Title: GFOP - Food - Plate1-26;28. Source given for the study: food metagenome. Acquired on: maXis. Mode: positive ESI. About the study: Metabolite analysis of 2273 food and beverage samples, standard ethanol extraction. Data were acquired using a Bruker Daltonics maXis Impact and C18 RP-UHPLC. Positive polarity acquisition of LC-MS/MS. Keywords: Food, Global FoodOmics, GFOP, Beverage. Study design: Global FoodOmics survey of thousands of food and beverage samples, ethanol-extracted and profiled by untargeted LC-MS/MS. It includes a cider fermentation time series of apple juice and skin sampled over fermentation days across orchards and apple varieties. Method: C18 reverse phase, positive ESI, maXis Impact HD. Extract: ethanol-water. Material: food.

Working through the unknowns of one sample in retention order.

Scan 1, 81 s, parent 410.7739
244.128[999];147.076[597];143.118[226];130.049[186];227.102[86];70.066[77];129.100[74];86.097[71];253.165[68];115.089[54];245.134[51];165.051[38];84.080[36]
By mass alone: 147.076 C5H11N2O3+, 130.049 C5H8NO3+. Formula: undetermined. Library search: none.

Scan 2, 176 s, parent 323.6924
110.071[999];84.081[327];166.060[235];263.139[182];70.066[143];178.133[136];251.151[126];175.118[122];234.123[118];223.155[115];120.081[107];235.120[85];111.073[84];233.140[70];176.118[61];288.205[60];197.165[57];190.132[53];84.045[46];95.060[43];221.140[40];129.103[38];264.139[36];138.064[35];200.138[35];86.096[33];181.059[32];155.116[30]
By mass alone: 120.081 C8H10N+, 110.071 C5H8N3+, 84.081 C5H10N+, 70.066 C4H8N+. Possible markers: 110.071 (histidine immonium), 84.081 (lysine or pipecolate immonium). Formula: undetermined. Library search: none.

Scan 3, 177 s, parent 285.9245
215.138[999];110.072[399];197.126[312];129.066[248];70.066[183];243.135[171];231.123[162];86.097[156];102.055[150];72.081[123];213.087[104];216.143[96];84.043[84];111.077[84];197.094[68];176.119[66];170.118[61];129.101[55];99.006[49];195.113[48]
By mass alone: 72.081 C4H10N+, 70.066 C4H8N+. Possible markers: 70.066 (proline immonium). Formula: undetermined. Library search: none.
